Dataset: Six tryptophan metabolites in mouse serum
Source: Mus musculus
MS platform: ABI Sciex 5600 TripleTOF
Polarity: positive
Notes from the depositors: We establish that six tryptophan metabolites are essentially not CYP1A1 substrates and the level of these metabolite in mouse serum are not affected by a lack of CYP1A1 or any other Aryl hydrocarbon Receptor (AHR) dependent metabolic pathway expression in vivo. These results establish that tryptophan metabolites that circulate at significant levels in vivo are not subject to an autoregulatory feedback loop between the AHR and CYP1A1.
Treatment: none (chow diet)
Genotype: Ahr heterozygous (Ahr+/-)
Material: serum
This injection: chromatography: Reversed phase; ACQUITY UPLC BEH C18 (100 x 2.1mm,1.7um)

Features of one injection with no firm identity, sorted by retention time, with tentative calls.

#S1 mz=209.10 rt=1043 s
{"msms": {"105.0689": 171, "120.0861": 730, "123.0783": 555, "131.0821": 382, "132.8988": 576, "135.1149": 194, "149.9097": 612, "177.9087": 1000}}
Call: Reads as inorganic or metal-containing ion. A better scan would help confirm this. Confidence 0.78.

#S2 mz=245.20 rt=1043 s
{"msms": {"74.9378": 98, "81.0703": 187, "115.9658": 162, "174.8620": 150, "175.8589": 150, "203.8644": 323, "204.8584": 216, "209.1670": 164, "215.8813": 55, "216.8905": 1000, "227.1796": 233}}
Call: Reads as inorganic or metal-containing ion. Confidence 0.80.

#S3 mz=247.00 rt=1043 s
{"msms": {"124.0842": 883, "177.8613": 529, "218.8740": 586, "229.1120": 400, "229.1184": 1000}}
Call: Reads as inorganic or metal-containing ion. A better scan would help confirm this. Confidence 0.78.

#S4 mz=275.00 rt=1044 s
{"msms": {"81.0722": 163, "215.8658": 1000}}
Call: Reads as inorganic or metal-containing ion. A better scan would help confirm this. Confidence 0.78.

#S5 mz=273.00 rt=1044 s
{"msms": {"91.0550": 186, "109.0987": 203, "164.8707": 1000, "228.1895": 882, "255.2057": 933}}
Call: Reads as inorganic or metal-containing ion. A better scan would help confirm this. Confidence 0.78.

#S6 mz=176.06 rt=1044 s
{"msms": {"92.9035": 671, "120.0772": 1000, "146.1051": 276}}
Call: Reads as inorganic or metal-containing ion. A better scan would help confirm this. Confidence 0.78.

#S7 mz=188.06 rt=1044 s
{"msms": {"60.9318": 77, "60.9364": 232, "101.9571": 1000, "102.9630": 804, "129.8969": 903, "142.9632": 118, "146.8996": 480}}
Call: Reads as inorganic or metal-containing ion. Confidence 0.80.

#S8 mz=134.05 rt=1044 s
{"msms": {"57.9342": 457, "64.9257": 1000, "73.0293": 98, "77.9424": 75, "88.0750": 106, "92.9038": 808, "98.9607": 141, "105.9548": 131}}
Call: Reads as inorganic or metal-containing ion. Confidence 0.80.

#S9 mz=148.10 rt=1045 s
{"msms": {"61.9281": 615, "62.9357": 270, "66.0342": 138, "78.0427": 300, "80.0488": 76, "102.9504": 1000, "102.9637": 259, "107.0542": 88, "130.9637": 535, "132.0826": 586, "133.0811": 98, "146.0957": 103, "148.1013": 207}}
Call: Reads as inorganic or metal-containing ion. Confidence 0.80.

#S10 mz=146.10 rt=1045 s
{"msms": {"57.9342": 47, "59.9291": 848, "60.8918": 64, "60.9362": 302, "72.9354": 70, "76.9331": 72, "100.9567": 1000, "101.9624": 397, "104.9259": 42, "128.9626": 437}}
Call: Reads as inorganic or metal-containing ion. Confidence 0.80.

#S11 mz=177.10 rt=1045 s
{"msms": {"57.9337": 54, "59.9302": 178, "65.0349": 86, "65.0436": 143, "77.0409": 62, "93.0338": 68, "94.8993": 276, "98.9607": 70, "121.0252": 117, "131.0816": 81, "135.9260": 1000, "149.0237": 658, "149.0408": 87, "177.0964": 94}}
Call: Fragments with one fitting formula: 131.0816 C5H11N2O2+.

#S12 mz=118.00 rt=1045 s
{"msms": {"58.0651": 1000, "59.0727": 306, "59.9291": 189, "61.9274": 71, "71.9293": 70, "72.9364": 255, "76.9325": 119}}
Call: Reads as inorganic or metal-containing ion. A better scan would help confirm this. Confidence 0.78.

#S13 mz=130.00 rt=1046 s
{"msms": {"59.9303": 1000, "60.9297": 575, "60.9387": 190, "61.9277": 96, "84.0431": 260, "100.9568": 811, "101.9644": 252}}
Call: Reads as inorganic or metal-containing ion. Confidence 0.80.

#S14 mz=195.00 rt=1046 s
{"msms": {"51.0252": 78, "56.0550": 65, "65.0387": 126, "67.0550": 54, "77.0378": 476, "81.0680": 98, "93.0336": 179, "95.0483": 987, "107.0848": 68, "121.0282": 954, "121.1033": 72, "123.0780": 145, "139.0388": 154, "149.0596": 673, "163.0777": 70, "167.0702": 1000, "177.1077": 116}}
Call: Not annotated.

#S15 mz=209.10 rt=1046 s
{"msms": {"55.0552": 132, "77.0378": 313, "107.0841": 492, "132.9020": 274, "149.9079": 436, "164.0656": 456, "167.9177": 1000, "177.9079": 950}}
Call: Reads as inorganic or metal-containing ion. Confidence 0.80.

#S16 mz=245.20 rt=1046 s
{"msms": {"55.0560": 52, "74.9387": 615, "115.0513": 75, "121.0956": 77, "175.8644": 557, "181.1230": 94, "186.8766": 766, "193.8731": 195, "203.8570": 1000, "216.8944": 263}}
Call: Reads as inorganic or metal-containing ion. A better scan would help confirm this. Confidence 0.78.

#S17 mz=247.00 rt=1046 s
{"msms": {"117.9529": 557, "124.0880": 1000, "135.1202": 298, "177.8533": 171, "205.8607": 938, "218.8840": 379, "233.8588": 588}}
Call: Reads as inorganic or metal-containing ion. A better scan would help confirm this. Confidence 0.78.

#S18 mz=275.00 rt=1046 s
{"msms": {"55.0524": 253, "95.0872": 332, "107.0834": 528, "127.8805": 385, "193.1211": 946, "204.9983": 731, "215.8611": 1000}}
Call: Reads as inorganic or metal-containing ion. A better scan would help confirm this. Confidence 0.78.

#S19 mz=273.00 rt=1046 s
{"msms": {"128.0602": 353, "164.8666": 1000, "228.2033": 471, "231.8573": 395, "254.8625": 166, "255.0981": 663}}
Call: Reads as inorganic or metal-containing ion. A better scan would help confirm this. Confidence 0.78.
